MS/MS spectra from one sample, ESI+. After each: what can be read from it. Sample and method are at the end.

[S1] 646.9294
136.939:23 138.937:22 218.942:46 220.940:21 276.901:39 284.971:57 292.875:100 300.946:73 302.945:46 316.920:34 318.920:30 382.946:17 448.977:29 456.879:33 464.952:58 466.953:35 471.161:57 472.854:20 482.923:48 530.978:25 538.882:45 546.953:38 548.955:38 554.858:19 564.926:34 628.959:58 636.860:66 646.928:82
Reads as inorganic or metal-containing ion. Confidence 0.80. Elutes at 0.4 min.

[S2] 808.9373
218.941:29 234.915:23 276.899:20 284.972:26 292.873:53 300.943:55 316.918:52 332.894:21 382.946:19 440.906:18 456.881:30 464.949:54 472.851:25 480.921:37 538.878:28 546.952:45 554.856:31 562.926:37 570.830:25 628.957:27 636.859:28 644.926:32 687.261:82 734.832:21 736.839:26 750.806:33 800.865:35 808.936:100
Likely salt cluster ion: C16H27O20PNa7K2+. Confidence 0.51. Elutes at 0.4 min.

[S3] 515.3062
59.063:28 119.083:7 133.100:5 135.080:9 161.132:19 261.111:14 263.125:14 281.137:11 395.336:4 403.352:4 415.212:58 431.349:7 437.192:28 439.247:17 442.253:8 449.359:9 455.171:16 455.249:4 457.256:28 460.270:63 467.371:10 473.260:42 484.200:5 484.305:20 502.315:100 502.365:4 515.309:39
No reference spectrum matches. No confident formula. Precursor loses C3H6 to 473.260. Small ions: 161.132 C12H17+. Elutes at 1.0 min.

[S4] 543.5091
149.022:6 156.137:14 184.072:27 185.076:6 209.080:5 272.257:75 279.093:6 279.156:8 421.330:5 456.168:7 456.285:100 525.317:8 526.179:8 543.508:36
Best ion formula, uncertain: C32H67N2O4+. Elutes at 1.1 min.

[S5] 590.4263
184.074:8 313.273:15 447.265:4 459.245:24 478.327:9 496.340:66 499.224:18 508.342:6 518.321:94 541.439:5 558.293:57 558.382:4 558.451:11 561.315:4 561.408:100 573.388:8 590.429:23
Best ion formula, uncertain: C31H60NO9+. A better scan would help confirm this. Much of the strong signal is not assigned to this ion. Elutes at 1.5 min.

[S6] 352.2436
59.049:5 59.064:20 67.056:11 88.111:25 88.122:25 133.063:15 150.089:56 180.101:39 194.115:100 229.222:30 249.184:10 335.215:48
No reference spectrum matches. Ranked ion formulas (unconfirmed): C15H34N3O6+ (63% of fragment height). Small ions: 59.049 C3H7O+. Elutes at 1.6 min.

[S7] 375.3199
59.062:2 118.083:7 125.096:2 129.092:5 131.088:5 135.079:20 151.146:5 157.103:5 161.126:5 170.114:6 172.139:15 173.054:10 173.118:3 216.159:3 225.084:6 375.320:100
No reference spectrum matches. No confident formula. Small ions: 173.118 C9H17O3+, 173.054 C6H9N2O4+, 125.096 C8H13O+. Elutes at 1.6 min.

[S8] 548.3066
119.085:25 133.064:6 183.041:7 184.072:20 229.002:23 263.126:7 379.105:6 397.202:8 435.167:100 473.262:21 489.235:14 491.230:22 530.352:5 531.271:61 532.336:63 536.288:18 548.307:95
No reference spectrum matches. No confident formula. Precursor loses C3H9N to 489.235. Small ions: 119.085 C9H11+. Elutes at 2.0 min.

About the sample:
Organism: Homo sapiens
Sample metadata: material: plasma
Study: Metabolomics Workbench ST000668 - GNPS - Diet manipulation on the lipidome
Tags: Metabolomics Workbench, ST000668, MS analysis
